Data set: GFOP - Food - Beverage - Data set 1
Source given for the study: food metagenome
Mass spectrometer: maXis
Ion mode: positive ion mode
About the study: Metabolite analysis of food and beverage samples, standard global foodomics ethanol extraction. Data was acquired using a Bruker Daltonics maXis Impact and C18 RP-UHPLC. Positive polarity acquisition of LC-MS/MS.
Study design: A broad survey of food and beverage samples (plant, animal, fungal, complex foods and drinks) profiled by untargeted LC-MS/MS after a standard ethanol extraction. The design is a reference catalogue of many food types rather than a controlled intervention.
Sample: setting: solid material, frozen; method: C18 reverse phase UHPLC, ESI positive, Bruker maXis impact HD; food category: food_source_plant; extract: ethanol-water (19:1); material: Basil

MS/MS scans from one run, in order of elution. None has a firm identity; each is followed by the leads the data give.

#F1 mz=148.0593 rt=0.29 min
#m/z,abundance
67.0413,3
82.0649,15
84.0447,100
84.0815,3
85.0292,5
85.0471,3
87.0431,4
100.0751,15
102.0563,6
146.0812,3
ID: [M+H]+ of C5H9NO4, probably glutamic acid, NC(CCC(=O)O)C(=O)O. Likely class: Carboxylic acids and derivatives.
Possible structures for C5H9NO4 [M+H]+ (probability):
- glutamic acid, NC(CCC(=O)O)C(=O)O (89%)
- other (11%)
Annotated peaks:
- 87.0431 = C4H7O2+
- 85.0292 = C4H5O2+
- 84.0447 = C4H6NO+

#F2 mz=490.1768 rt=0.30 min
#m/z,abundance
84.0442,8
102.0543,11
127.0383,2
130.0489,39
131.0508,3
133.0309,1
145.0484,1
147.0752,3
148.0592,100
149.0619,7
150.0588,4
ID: Probably not a sample metabolite as such: magnesium adduct ion, MgC17H30N4O11+.

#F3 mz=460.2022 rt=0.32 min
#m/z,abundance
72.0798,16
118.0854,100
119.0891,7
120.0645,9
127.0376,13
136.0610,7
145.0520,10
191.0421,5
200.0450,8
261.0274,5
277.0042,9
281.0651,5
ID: Low-mass fragments fit 120.0645 C4H10NO3+, 118.0854 C5H12NO2+, 72.0798 C4H10N+.

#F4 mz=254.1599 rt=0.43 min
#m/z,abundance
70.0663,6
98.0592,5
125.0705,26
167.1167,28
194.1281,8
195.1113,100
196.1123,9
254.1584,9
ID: [M+H]+ of C11H19N5O2; a weak lead is Verpacamide A, NC(N)=NCCCC1NC(=O)C2CCCN2C1=O or something close to it. Likely class: Carboxylic acids and derivatives.
Possible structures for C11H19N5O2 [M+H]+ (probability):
- Verpacamide A, NC(N)=NCCCC1NC(=O)C2CCCN2C1=O (59%)
- other (41%)
Annotated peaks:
- 254.1584 = C11H20N5O2+ (precursor)
- 195.1113 = C10H15N2O2+
- 194.1281 = C10H16N3O+
- 167.1167 = C9H15N2O+
- 125.0705 = C6H9N2O+
- 98.0592 = C5H8NO+
- 70.0663 = C4H8N+

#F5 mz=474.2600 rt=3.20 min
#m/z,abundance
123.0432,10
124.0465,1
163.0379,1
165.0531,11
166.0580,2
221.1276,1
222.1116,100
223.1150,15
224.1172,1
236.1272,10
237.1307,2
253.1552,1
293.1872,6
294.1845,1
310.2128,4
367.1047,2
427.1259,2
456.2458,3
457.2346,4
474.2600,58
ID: [M+H]+ of C25H35N3O6, probably Di-dihydrocaffeoyl spermidine, O=C(CCc1ccc(O)c(O)c1)NCCCCNCCCNC(=O)CCc1ccc(O)c(O)c1. Likely class: Phenols.
Possible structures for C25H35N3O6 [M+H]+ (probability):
- Di-dihydrocaffeoyl spermidine, O=C(CCc1ccc(O)c(O)c1)NCCCCNCCCNC(=O)CCc1ccc(O)c(O)c1 (79%)
- NCCCCN(CCCNC(=O)CCc1ccc(O)c(O)c1)C(=O)CCc1ccc(O)c(O)c1 (6%)
- NCCCNCCCCN(C(=O)CCc1ccc(O)c(O)c1)C(=O)CCc1ccc(O)c(O)c1 (3%)
- NCCCN(CCCCNC(=O)CCc1ccc(O)c(O)c1)C(=O)CCc1ccc(O)c(O)c1 (3%)
- other (9%)
Annotated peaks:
- 474.2600 = C25H36N3O6+ (precursor)
- 236.1272 = C13H18NO3+ (*CCCCNC(=O)CCc1ccc(O)c(O)c1)
- 222.1116 = C12H16NO3+ (*CCCNC(=O)CCc1ccc(O)c(O)c1)
- 165.0531 = C9H9O3+ (*C(=O)CCc1ccc(O)c(O)c1)
- 123.0432 = C7H7O2+ (*Cc1ccc(O)c(O)c1)

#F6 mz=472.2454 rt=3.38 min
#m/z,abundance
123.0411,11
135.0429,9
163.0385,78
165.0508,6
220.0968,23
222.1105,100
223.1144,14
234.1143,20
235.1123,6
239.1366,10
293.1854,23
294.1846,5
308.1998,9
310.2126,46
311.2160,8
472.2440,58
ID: [M+H]+ of C25H33N3O6; best candidate, uncertain: O=C(C=Cc1ccc(O)c(O)c1)NCCCCNCCCNC(=O)CCc1ccc(O)c(O)c1. Likely class: Phenols.
Possible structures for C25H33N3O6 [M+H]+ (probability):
- O=C(C=Cc1ccc(O)c(O)c1)NCCCCNCCCNC(=O)CCc1ccc(O)c(O)c1 (61%)
- other (39%)
Annotated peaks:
- 472.2440 = C25H34N3O6+ (precursor)
- 308.1998 = C21H26NO+
- 294.1846 = C20H24NO+
- 239.1366 = C12H19N2O3+
- 235.1123 = C17H15O+
- 222.1105 = C12H16NO3+
- 220.0968 = C12H14NO3+
- 165.0508 = C4H9N2O5+
- 163.0385 = C9H7O3+
- 135.0429 = C8H7O2+

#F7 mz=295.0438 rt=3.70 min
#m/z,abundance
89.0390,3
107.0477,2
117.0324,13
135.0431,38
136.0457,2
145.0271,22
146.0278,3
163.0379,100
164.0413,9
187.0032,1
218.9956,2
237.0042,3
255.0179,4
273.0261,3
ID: The ion is C13H11O8+. Likely class: Cinnamic acids and derivatives.
Possible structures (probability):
- caftaric acid, O=C(C=Cc1ccc(O)c(O)c1)OC(C(=O)O)C(O)C(=O)O as [M+H-H2O]+ (30%)
- O=C(O)C=C(OC(=O)C=Cc1ccc(O)c(O)c1)C(=O)O as [M+H]+ (in silico) (8%)
- other (62%)
Annotated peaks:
- 163.0379 = C9H7O3+
- 145.0271 = C9H5O2+
- 135.0431 = C8H7O2+
- 117.0324 = C8H5O+

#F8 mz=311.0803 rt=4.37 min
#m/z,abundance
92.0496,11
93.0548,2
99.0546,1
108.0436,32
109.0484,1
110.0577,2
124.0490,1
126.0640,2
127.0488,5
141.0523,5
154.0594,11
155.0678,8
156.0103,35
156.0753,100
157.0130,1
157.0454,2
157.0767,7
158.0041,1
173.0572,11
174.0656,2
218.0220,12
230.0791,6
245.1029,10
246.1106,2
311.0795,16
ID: [M+H]+ of C12H14N4O4S, probably Sulfadimethoxine, COc1cc(NS(=O)(=O)c2ccc(N)cc2)nc(OC)n1. Likely class: Benzene and substituted derivatives.
Possible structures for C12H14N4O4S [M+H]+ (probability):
- Sulfadimethoxine, COc1cc(NS(=O)(=O)c2ccc(N)cc2)nc(OC)n1 (79%)
- sulphamoprine, COc1cc(OC)nc(NS(=O)(=O)c2ccc(N)cc2)n1 (9%)
- Sulfadoxine, COc1ncnc(NS(=O)(=O)c2ccc(N)cc2)c1OC (5%)
- other (7%)
Annotated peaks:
- 311.0795 = C12H15N4O4S+ (precursor)
- 245.1029 = C12H13N4O2+
- 218.0220 = C6H8N3O4S+ (*S(=O)(=O)Nc1cc(OC)nc(OC)n1)
- 156.0753 = C6H10N3O2+ (*Nc1cc(OC)nc(OC)n1)
- 156.0103 = C6H6NO2S+ (*S(=O)(=O)c1ccc(N)cc1)
- 154.0594 = C6H8N3O2+ (*Nc1cc(OC)nc(OC)n1)
- 127.0488 = C5H7N2O2+
- 108.0436 = C6H6NO+
- 92.0496 = C6H6N+ (*c1ccc(N)cc1)

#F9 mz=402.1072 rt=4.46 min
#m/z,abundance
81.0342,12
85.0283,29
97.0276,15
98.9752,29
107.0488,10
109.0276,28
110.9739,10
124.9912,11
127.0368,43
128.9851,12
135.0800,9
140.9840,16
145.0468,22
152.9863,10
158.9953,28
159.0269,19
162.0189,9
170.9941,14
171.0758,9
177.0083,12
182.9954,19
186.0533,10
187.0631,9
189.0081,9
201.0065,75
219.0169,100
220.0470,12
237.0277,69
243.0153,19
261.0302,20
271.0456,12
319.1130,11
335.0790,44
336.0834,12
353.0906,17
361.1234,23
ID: Low-mass fragments fit 85.0283 C4H5O2+, 81.0342 C5H5O+.

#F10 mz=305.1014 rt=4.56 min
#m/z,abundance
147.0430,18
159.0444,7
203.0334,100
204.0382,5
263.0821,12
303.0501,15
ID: [M+H]+ of C16H16O6, probably Oxypeucedanin, CC(C)(O)C(O)COc1c2ccoc2cc2oc(=O)ccc12. Likely class: Coumarins and derivatives.
Possible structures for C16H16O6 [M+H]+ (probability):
- Oxypeucedanin, CC(C)(O)C(O)COc1c2ccoc2cc2oc(=O)ccc12 (80%)
- other (20%)
Annotated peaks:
- 203.0334 = C11H7O4+ (*Oc1c2ccoc2cc2oc(=O)ccc12)
- 159.0444 = C10H7O2+
- 147.0430 = C9H7O2+

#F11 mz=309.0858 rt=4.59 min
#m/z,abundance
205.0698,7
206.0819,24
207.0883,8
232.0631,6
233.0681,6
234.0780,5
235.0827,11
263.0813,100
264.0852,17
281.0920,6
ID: [M+H]+ of C17H12N2O4, probably Flazin, O=C(O)c1cc2c([nH]c3ccccc32)c(-c2ccc(CO)o2)n1. Likely class: Harmala alkaloids.
Possible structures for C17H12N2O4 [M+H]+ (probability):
- Flazin, O=C(O)c1cc2c([nH]c3ccccc32)c(-c2ccc(CO)o2)n1 (81%)
- other (19%)
Annotated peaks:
- 281.0920 = C16H13N2O3+
- 263.0813 = C16H11N2O2+
- 233.0681 = C15H9N2O+

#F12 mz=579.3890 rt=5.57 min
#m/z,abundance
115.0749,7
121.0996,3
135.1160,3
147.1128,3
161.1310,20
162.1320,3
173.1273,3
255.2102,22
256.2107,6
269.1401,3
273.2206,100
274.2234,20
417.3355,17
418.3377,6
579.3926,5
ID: [M+H]+ of C33H54O8; probably Timosaponin a1, CC1CCC2(OC1)OC1CC3C4CCC5CC(OC6OC(CO)C(O)C(O)C6O)CCC5(C)C4CCC3(C)C1C2C or a near isomer.
Possible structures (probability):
- Timosaponin a1, CC1CCC2(OC1)OC1CC3C4CCC5CC(OC6OC(CO)C(O)C(O)C6O)CCC5(C)C4CCC3(C)C1C2C as [M+H]+ (20%)
- Asparagoside B, CC(CCC1(O)OC2CC3C4CCC5CC(O)CCC5(C)C4CCC3(C)C2C1C)COC1OC(CO)C(O)C(O)C1O as [M+H-H2O]+ (7%)
- other (73%)
Annotated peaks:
- 417.3355 = C27H45O3+
- 273.2206 = C19H29O+
- 255.2102 = C19H27+
- 161.1310 = C12H17+
- 115.0749 = C6H11O2+

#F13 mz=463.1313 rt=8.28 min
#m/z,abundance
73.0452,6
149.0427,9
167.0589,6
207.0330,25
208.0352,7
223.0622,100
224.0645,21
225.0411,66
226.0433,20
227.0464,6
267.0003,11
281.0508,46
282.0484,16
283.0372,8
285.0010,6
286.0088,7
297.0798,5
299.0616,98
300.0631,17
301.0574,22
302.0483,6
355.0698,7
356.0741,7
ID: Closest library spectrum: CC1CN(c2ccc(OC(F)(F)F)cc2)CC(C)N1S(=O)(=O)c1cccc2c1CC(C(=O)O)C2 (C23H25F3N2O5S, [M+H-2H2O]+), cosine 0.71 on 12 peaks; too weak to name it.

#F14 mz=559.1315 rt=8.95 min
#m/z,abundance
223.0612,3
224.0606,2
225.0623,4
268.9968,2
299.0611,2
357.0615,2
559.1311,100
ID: Reads as siloxane background ion. This scan alone may not settle the call.

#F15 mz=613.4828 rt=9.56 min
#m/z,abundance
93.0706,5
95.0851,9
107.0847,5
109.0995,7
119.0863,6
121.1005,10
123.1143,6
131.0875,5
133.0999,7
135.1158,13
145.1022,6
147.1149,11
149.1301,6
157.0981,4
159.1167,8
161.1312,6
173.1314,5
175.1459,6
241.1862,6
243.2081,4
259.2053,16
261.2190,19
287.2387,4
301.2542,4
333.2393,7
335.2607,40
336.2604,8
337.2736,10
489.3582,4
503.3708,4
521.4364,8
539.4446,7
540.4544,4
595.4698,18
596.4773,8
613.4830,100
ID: The ion is C39H65O5+. Likely class: Glycerolipids.
Annotated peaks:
- 613.4830 = C39H65O5+ (precursor)
- 595.4698 = C39H63O4+
- 539.4446 = C36H59O3+
- 521.4364 = C36H57O2+
- 503.3708 = C31H51O5+
- 489.3582 = C30H49O5+
- 337.2736 = C21H37O3+
- 333.2393 = C21H33O3+
- 261.2190 = C18H29O+
- 259.2053 = C18H27O+
- 243.2081 = C18H27+
- 175.1459 = C13H19+
- 173.1314 = C13H17+
- 161.1312 = C12H17+
- 159.1167 = C12H15+
- 149.1301 = C11H17+
- 147.1149 = C11H15+
- 135.1158 = C10H15+
- 133.0999 = C10H13+
- 121.1005 = C9H13+
- 119.0863 = C9H11+
- 109.0995 = C8H13+
- 107.0847 = C8H11+
- 95.0851 = C7H11+
- 93.0706 = C7H9+

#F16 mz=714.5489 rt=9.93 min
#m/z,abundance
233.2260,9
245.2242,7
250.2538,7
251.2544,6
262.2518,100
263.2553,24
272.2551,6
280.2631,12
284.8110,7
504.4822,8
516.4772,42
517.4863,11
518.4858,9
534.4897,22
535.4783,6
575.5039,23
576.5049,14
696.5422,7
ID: Tentatively the lipid HexCer 34:2;O3 (C40H75NO9, [M+H]+).
Annotated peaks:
- 696.5422 = C40H74NO8+
- 575.5039 = C37H67O4+
- 534.4897 = C34H64NO3+
- 518.4858 = C34H64NO2+
- 516.4772 = C34H62NO2+
- 280.2631 = C18H34NO+
- 272.2551 = C16H34NO2+
- 262.2518 = C18H32N+
- 250.2538 = C17H32N+
- 245.2242 = C18H29+
- 233.2260 = C17H29+
